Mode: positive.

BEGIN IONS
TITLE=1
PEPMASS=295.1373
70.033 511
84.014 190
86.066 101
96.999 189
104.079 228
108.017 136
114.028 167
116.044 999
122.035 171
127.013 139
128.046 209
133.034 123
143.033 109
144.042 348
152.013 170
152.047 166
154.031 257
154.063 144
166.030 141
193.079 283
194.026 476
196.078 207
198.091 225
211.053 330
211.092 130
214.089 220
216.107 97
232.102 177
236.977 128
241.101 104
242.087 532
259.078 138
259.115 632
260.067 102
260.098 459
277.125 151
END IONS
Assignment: Mass differences fit H2O to 277.125, 2 H2O to 259.115. Retention time: 0.3 min.

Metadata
Source given for the study: Several mushrooms species
MS platform: impact HD
Extract: methanol
Setting: wild collected, mushroom festival, rural
Material: mushroom fruiting body tissue
Data set: Mount Pisgah Mushrooms 2019 Samples
